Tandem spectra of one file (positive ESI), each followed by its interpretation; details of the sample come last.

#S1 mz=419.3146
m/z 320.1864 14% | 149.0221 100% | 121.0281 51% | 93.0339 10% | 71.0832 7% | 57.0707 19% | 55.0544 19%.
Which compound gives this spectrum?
Tentatively Diisononyl phthalate, CC(C)CCCCCCOC(=O)c1ccccc1C(=O)OCCCCCCC(C)C or a related isomer (C26H42O4, [M+H]+). RT = 13.5 min

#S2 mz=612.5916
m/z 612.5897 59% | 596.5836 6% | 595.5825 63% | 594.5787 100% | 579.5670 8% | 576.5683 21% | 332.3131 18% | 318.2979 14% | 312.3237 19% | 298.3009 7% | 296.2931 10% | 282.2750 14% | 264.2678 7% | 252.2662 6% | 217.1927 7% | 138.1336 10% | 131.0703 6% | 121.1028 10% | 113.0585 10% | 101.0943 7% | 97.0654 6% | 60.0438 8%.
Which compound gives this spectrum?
The ion is C38H78NO4+. A better scan would help confirm this. RT = 13.5 min

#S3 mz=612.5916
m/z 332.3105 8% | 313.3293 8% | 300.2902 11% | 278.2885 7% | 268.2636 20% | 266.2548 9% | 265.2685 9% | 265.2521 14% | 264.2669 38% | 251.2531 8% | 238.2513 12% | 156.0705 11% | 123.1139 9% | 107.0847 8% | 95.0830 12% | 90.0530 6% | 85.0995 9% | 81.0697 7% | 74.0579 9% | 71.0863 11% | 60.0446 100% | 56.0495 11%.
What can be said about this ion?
Probably Cer 38:0;O3, C38H77NO4, as [M+H]+. RT = 13.5 min.
Assigned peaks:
56.0495: C3H6N+
60.0446: C2H6NO+
71.0863: C5H11+
81.0697: C6H9+
107.0847: C8H11+
264.2669: C18H34N+
265.2521: C18H33O+
268.2636: C17H34NO+
300.2902: C18H38NO2+

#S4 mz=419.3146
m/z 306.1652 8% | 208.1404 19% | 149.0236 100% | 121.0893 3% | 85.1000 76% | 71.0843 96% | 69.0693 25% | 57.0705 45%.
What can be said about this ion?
The ion is C26H43O4+. A better scan would help confirm this. RT = 13.5 min

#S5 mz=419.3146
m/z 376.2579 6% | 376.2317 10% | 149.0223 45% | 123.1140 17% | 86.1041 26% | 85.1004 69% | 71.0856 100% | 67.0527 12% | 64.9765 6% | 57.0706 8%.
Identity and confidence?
Likely formula C26H42O4 ([M+H]+, ion C26H43O4+). RT = 13.5 min.
Structure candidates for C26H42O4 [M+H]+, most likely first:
0.30 Diisononyl phthalate, CC(C)CCCCCCOC(=O)c1ccccc1C(=O)OCCCCCCC(C)C
0.08 Bis(3,5,5-trimethylhexyl) phthalate, CC(CCOC(=O)c1ccccc1C(=O)OCCC(C)CC(C)(C)C)CC(C)(C)C
0.06 Maxacalcitol, C=C1C(=CC=C2CCCC3(C)C2CCC3C(C)OCCC(C)(C)O)CC(O)CC1O
0.04 bis(2,4-dimethylheptyl) benzene-1,2-dicarboxylate, CCCC(C)CC(C)COC(=O)c1ccccc1C(=O)OCC(C)CC(C)CCC
0.03 CC(C)CCCCCCCOC(=O)c1ccccc1C(=O)OCCCCCC(C)C
0.49 none of these
Assigned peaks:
57.0706: C4H9+
71.0856: C5H11+
85.1004: C6H13+
149.0223: C8H5O3+

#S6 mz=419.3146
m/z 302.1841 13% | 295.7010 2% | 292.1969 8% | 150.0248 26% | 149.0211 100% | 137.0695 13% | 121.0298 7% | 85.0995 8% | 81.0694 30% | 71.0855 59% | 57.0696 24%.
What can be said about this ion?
The ion is C26H43O4+. A better scan would help confirm this. Much of the strong signal is not assigned to this ion. RT = 13.5 min

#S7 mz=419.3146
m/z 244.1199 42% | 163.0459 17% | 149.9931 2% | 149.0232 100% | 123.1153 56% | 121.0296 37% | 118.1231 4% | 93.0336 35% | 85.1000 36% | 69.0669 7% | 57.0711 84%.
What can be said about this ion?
Likely formula C26H42O4 ([M+H]+, ion C26H43O4+). RT = 13.5 min

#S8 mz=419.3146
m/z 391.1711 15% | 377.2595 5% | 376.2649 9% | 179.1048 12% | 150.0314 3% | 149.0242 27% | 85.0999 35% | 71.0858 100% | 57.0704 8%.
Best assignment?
Likely formula C26H42O4 ([M+H]+, ion C26H43O4+). A better scan would help confirm this. RT = 13.5 min.
Structure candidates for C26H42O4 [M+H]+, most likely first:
0.30 Diisononyl phthalate, CC(C)CCCCCCOC(=O)c1ccccc1C(=O)OCCCCCCC(C)C
0.08 Bis(3,5,5-trimethylhexyl) phthalate, CC(CCOC(=O)c1ccccc1C(=O)OCCC(C)CC(C)(C)C)CC(C)(C)C
0.05 Maxacalcitol, C=C1C(=CC=C2CCCC3(C)C2CCC3C(C)OCCC(C)(C)O)CC(O)CC1O
0.03 bis(2,4-dimethylheptyl) benzene-1,2-dicarboxylate, CCCC(C)CC(C)COC(=O)c1ccccc1C(=O)OCC(C)CC(C)CCC
0.03 CC(C)CCCCCCCOC(=O)c1ccccc1C(=O)OCCCCCC(C)C
0.51 none of these
Assigned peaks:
57.0704: C4H9+
71.0858: C5H11+

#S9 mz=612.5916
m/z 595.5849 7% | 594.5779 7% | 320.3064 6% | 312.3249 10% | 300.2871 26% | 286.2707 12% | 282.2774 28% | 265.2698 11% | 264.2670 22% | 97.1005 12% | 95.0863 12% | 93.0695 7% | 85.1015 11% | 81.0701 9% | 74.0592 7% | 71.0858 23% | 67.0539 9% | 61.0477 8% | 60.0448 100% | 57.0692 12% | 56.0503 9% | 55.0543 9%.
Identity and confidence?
A weak lead: Cer 38:0;O3, C38H77NO4, [M+H]+. RT = 13.6 min.
Assigned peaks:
55.0543: C4H7+
56.0503: C3H6N+
57.0692: C4H9+
60.0448: C2H6NO+
67.0539: C5H7+
71.0858: C5H11+
74.0592: C3H8NO+
81.0701: C6H9+
85.1015: C6H13+
93.0695: C7H9+
95.0863: C7H11+
97.1005: C7H13+
264.2670: C18H34N+
282.2774: C18H36NO+
312.3249: C20H42NO+

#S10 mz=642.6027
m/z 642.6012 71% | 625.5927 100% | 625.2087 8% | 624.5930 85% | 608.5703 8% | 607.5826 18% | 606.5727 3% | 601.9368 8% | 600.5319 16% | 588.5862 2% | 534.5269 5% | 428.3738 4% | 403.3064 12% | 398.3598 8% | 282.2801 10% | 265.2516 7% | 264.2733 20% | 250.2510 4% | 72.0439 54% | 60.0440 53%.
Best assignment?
The ion is C39H80NO5+. Class: Sphingolipids. RT = 13.6 min.
Assigned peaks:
60.0440: C2H6NO+
72.0439: C3H6NO+
265.2516: C18H33O+
282.2801: C18H36NO+
428.3738: C25H50NO4+
624.5930: C39H78NO4+ (loss of H2O)
642.6012: C39H80NO5+ (precursor)

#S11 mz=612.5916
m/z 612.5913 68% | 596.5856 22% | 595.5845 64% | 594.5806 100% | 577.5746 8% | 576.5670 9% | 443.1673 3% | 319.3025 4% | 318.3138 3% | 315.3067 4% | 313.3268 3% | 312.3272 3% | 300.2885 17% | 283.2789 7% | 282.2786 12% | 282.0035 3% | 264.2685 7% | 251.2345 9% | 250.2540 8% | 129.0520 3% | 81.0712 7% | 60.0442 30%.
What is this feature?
Likely formula C38H77NO4 ([M+H]+, ion C38H78NO4+). A better scan would help confirm this. RT = 13.6 min.
Assigned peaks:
60.0442: C2H6NO+
250.2540: C17H32N+
264.2685: C18H34N+
282.2786: C18H36NO+
300.2885: C18H38NO2+
594.5806: C38H76NO3+ (loss of H2O)
612.5913: C38H78NO4+ (precursor)

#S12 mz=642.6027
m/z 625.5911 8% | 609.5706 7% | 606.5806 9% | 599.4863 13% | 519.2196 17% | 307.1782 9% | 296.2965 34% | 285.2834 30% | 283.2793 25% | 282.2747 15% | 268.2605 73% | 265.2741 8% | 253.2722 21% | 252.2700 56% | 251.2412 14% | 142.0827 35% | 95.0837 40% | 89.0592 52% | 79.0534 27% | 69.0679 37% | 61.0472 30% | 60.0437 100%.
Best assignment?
Likely formula C39H79NO5 ([M+H]+, ion C39H80NO5+). Much of the strong signal is not assigned to this ion. RT = 13.7 min

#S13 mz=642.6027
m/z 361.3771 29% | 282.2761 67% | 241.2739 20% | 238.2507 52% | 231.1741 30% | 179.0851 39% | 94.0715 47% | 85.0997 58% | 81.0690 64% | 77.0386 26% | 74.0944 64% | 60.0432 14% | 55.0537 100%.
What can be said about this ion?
Best ion formula, uncertain: C39H80NO5+. RT = 13.7 min

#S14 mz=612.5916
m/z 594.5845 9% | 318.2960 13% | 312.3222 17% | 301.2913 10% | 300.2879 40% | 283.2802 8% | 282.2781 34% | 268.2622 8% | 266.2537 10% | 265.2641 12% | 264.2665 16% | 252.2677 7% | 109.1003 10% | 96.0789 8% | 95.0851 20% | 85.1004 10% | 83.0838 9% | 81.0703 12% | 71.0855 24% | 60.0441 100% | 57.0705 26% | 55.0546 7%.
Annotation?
Likely formula C38H77NO4 ([M+H]+, ion C38H78NO4+). Class: Sphingolipids. A better scan would help confirm this. RT = 13.7 min.
Assigned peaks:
55.0546: C4H7+
57.0705: C4H9+
60.0441: C2H6NO+
71.0855: C5H11+
81.0703: C6H9+
85.1004: C6H13+
95.0851: C7H11+
109.1003: C8H13+
252.2677: C17H34N+
268.2622: C17H34NO+
282.2781: C18H36NO+
300.2879: C18H38NO2+
594.5845: C38H76NO3+ (loss of H2O)

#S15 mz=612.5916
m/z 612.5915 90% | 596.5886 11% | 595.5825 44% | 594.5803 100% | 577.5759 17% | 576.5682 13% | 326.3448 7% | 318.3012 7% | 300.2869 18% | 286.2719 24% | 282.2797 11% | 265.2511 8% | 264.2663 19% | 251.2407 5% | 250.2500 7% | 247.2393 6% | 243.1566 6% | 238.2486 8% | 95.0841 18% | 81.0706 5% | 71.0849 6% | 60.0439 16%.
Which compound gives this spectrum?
Likely formula C38H77NO4 ([M+H]+, ion C38H78NO4+). A better scan would help confirm this. RT = 13.7 min.
Assigned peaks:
60.0439: C2H6NO+
71.0849: C5H11+
81.0706: C6H9+
265.2511: C18H33O+
282.2797: C18H36NO+
318.3012: C18H40NO3+
576.5682: C38H74NO2+ (loss of 2 H2O)
594.5803: C38H76NO3+ (loss of H2O)
612.5915: C38H78NO4+ (precursor)

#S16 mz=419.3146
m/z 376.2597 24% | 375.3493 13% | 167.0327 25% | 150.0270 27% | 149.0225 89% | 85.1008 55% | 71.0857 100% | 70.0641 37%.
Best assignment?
Low-mass fragments fit 85.1008 C6H13+, 71.0857 C5H11+. RT = 13.7 min

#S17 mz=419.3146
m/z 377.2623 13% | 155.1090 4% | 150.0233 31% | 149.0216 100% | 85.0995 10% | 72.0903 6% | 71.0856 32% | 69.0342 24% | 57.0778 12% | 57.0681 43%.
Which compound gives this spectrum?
The ion is C26H43O4+. A better scan would help confirm this. Much of the strong signal is not assigned to this ion. RT = 13.7 min

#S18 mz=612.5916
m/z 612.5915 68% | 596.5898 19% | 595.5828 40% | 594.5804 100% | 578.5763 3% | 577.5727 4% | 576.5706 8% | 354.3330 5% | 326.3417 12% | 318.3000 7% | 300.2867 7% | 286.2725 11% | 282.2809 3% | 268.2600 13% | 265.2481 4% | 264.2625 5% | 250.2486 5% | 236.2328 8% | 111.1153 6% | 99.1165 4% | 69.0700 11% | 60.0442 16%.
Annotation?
Likely formula C38H77NO4 ([M+H]+, ion C38H78NO4+). A better scan would help confirm this. RT = 13.7 min.
Assigned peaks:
60.0442: C2H6NO+
69.0700: C5H9+
286.2725: C17H36NO2+
318.3000: C18H40NO3+
326.3417: C21H44NO+
576.5706: C38H74NO2+ (loss of 2 H2O)
594.5804: C38H76NO3+ (loss of H2O)
612.5915: C38H78NO4+ (precursor)

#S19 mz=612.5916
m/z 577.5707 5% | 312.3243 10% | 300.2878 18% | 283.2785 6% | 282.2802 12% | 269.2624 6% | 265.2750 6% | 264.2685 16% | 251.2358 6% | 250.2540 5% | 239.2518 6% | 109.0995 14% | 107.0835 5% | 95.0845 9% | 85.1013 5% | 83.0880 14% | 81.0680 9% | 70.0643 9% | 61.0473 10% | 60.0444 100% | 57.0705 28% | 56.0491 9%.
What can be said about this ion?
Likely formula C38H77NO4 ([M+H]+, ion C38H78NO4+). RT = 13.7 min.
Assigned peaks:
56.0491: C3H6N+
57.0705: C4H9+
60.0444: C2H6NO+
70.0643: C4H8N+
85.1013: C6H13+
250.2540: C17H32N+
251.2358: C17H31O+
264.2685: C18H34N+
282.2802: C18H36NO+
300.2878: C18H38NO2+
312.3243: C20H42NO+

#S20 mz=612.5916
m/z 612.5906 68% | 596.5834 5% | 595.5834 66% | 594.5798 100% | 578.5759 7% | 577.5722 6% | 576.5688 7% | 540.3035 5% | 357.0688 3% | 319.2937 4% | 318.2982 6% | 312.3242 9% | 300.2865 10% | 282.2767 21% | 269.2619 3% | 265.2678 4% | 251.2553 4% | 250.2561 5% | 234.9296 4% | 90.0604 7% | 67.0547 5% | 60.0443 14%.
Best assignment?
Likely formula C38H77NO4 ([M+H]+, ion C38H78NO4+). A better scan would help confirm this. RT = 13.8 min.
Assigned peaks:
60.0443: C2H6NO+
67.0547: C5H7+
312.3242: C20H42NO+
576.5688: C38H74NO2+ (loss of 2 H2O)
594.5798: C38H76NO3+ (loss of H2O)
612.5906: C38H78NO4+ (precursor)

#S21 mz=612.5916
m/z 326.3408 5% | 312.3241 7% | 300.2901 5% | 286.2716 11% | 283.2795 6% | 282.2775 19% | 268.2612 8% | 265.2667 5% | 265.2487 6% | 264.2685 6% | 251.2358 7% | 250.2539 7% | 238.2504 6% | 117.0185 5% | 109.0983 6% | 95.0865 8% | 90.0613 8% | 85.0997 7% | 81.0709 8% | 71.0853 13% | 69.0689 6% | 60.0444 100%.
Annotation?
Likely formula C38H77NO4 ([M+H]+, ion C38H78NO4+). Class: Sphingolipids. RT = 13.8 min.
Assigned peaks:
60.0444: C2H6NO+
69.0689: C5H9+
71.0853: C5H11+
117.0185: C4H5O4+
250.2539: C17H32N+
251.2358: C17H31O+
264.2685: C18H34N+
282.2775: C18H36NO+
300.2901: C18H38NO2+
326.3408: C21H44NO+

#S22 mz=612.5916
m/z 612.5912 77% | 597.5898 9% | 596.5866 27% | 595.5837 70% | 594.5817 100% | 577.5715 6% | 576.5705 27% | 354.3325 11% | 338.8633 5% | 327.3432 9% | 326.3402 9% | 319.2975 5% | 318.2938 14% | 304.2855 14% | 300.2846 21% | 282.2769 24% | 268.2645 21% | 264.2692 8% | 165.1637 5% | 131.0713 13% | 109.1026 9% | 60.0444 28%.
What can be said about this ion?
Likely formula C38H77NO4 ([M+H]+, ion C38H78NO4+). A better scan would help confirm this. RT = 13.8 min.
Assigned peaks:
60.0444: C2H6NO+
165.1637: C12H21+
264.2692: C18H34N+
268.2645: C17H34NO+
304.2855: C17H38NO3+
326.3402: C21H44NO+
576.5705: C38H74NO2+ (loss of 2 H2O)
594.5817: C38H76NO3+ (loss of H2O)
612.5912: C38H78NO4+ (precursor)

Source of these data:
Organism: Tunicata
MS platform: 6545 Q-TOF LC/MS
Preparation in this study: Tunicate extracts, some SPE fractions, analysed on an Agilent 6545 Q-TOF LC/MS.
Method: Agilent 6545 Q-TOF LC/MS
Material: tunicate
Project: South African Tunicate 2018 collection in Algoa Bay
